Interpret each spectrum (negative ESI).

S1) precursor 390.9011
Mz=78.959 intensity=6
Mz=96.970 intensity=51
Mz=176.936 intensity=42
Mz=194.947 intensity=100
Reads as inorganic or metal-containing ion. Estimated probability 0.80.

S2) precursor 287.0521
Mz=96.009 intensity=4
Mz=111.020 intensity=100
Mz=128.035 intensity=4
Neutral losses: C6H8O6 to 111.020. Candidate ion formulas, none certain: C10H11N2O8- (68% of fragment height). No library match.

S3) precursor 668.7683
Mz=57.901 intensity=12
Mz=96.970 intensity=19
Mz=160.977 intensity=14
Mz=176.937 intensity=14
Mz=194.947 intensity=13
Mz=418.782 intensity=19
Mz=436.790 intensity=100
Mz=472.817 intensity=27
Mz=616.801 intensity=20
Reads as inorganic or metal-containing ion. Estimated probability 0.80.

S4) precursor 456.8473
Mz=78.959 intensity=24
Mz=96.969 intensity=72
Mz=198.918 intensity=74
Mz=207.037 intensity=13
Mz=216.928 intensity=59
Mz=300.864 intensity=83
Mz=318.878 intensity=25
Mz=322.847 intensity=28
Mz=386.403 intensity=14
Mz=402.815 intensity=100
Reads as inorganic or metal-containing ion. Estimated probability 0.80.

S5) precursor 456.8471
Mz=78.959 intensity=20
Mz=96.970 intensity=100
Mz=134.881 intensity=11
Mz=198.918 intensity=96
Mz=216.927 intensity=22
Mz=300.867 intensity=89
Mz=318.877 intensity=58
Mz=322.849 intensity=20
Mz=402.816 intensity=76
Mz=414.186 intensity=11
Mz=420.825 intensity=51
Reads as inorganic or metal-containing ion. Estimated probability 0.80.

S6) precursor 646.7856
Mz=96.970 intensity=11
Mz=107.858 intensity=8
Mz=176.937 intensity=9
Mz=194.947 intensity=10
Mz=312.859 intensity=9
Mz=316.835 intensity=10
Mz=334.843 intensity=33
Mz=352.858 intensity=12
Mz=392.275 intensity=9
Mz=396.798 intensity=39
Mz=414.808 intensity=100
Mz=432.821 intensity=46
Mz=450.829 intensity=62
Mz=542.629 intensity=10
Reads as inorganic or metal-containing ion. Estimated probability 0.80.

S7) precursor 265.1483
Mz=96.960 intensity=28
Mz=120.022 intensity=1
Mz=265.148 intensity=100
Ion formula probably C12H25O4S-. Estimated probability 0.54.
Peak assignments: 265.148: C12H25O4S- (precursor); 96.960: HO4S-
Ranked candidates for C12H26O4S [M-H]-: Dodecyl sulfate, CCCCCCCCCCCCOS(=O)(=O)O 0.30; none of these 0.70

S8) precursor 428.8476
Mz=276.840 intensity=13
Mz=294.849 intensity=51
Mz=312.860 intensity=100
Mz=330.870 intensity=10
Reads as inorganic or metal-containing ion. Estimated probability 0.80.

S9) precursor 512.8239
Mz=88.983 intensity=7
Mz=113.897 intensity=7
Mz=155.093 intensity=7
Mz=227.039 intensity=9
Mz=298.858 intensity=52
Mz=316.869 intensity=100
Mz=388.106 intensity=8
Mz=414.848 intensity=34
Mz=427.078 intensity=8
Reads as inorganic or metal-containing ion. Estimated probability 0.80.

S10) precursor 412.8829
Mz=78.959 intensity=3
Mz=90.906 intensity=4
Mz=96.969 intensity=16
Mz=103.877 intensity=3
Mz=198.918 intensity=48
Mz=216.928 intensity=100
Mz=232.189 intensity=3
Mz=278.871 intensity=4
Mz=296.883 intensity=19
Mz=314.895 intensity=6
Reads as inorganic or metal-containing ion. Estimated probability 0.80.

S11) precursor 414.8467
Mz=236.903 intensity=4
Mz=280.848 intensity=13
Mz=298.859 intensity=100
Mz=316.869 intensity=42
Reads as inorganic or metal-containing ion. Estimated probability 0.80.

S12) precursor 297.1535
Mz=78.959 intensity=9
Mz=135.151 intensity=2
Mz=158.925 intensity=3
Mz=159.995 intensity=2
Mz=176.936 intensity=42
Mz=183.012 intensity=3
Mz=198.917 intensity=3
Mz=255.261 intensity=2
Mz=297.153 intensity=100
Reads as inorganic or metal-containing ion. Estimated probability 0.80.

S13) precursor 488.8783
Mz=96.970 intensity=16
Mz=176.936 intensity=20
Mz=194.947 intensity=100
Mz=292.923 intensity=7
Reads as inorganic or metal-containing ion. Estimated probability 0.80.

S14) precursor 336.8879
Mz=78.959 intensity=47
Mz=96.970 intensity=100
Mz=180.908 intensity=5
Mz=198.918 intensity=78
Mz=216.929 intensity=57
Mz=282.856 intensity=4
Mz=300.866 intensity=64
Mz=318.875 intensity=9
Reads as inorganic or metal-containing ion. Estimated probability 0.80.

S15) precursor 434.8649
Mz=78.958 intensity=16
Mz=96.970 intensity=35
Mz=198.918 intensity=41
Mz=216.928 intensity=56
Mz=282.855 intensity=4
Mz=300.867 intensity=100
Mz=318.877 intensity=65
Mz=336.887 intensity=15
Reads as inorganic or metal-containing ion. Estimated probability 0.80.

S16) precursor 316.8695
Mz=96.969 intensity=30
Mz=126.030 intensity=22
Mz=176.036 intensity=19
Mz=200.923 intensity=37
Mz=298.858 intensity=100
Reads as inorganic or metal-containing ion. Estimated probability 0.65.

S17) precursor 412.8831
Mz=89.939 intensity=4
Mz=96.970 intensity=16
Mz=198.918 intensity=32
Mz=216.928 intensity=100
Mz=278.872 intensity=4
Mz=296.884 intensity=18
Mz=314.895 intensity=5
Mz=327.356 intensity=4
Reads as inorganic or metal-containing ion. Estimated probability 0.80.

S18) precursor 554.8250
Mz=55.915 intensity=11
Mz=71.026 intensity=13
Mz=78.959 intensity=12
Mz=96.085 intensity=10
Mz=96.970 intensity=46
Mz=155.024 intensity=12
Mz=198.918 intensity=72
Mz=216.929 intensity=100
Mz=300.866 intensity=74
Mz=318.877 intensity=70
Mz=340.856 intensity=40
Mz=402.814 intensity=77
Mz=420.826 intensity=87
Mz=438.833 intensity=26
Reads as inorganic or metal-containing ion. Estimated probability 0.80.

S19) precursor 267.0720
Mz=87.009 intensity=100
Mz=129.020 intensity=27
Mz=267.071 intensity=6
Tentatively deamino-beta-neuraminic acid, O=C(O)C1(O)CC(O)C(O)C(C(O)C(O)CO)O1 (C9H16O9, [M-H]-). Estimated probability 0.63.
Peak assignments: 267.071: C9H15O9- (precursor); 129.020: C5H5O4-; 87.009: C3H3O3-
Ranked candidates for C9H16O9 [M-H]-: deamino-beta-neuraminic acid, O=C(O)C1(O)CC(O)C(O)C(C(O)C(O)CO)O1 0.63; siaX, O=C(O)C(=O)CC(O)C(O)C(O)C(O)C(O)CO 0.18; none of these 0.19

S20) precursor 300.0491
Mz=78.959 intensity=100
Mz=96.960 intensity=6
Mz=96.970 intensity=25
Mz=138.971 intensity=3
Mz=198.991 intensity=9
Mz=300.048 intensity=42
Reads as inorganic or metal-containing ion. Estimated probability 0.80.

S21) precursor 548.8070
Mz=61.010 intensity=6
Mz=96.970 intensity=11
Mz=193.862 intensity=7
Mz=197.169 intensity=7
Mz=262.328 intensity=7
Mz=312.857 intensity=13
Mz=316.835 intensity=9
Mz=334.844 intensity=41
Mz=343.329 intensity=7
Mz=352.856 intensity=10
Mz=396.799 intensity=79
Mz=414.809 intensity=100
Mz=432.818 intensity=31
Reads as inorganic or metal-containing ion. Estimated probability 0.80.

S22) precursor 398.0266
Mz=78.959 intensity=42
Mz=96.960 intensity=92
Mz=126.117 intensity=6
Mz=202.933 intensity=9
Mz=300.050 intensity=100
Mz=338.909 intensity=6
Reads as inorganic or metal-containing ion. Estimated probability 0.80.

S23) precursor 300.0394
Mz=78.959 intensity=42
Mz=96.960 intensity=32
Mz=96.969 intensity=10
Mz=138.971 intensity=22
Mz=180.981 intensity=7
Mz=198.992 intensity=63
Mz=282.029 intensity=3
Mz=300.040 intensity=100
Tentatively N-Acetylglucosamine 6-sulfate, CC(=O)NC1C(O)OC(COS(=O)(=O)O)C(O)C1O (C8H15NO9S, [M-H]-). Likely class: Organooxygen compounds. Estimated probability 0.69.
Peak assignments: 300.040: C8H14NO9S- (precursor); 282.029: C8H12NO8S-; 198.992: C4H7O7S-; 180.981: C4H5O6S-; 138.971: C2H3O5S-; 96.960: HO4S-
Ranked candidates for C8H15NO9S [M-H]-: N-Acetylglucosamine 6-sulfate, CC(=O)NC1C(O)OC(COS(=O)(=O)O)C(O)C1O 0.69; N-Acetylgalactosamine 6-sulfate, CC(=O)NC(C=O)C(O)C(O)C(O)COS(=O)(=O)O 0.03; none of these 0.28

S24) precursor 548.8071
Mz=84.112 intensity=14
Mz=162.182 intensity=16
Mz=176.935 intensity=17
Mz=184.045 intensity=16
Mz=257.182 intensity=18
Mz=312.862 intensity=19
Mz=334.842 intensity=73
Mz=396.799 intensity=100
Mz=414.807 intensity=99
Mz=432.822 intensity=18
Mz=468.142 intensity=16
Reads as inorganic or metal-containing ion. Estimated probability 0.80.

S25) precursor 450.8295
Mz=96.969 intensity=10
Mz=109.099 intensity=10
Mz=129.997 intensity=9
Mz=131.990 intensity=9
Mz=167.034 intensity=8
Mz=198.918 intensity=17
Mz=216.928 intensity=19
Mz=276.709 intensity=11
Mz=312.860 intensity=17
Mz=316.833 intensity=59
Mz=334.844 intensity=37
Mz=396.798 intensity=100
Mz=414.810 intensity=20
Reads as inorganic or metal-containing ion. Estimated probability 0.80.

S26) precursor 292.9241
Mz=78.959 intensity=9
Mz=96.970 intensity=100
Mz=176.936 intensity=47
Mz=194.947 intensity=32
Reads as inorganic or metal-containing ion. Estimated probability 0.80.

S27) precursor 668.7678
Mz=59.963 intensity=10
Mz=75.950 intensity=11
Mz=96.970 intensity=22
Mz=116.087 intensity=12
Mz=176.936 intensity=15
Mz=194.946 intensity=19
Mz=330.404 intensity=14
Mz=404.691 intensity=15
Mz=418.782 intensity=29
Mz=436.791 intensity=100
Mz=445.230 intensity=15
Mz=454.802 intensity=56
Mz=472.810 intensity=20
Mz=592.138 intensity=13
Reads as inorganic or metal-containing ion. Estimated probability 0.80.

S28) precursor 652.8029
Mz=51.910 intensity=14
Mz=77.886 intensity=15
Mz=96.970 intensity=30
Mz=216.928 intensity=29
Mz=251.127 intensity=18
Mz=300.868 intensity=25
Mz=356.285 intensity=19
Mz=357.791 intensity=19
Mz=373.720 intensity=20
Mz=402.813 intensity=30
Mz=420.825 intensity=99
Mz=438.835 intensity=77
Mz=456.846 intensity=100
Reads as inorganic or metal-containing ion. Estimated probability 0.80.

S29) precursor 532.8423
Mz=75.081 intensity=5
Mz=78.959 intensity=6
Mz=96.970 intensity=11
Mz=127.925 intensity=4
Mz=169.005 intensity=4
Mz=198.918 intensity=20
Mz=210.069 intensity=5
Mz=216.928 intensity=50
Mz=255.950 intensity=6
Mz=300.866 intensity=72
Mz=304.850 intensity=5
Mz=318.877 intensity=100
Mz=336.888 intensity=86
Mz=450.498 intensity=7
Reads as inorganic or metal-containing ion. Estimated probability 0.80.

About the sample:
Species: Homo sapiens
MS platform: Thermo Q Exactive Orbitrap
Extract: butanol-methanol (1:1)
Method: negative polarity, reversed-phase C18
Strain: LNCaP AI
Material: LNCaP AI cells
Sample: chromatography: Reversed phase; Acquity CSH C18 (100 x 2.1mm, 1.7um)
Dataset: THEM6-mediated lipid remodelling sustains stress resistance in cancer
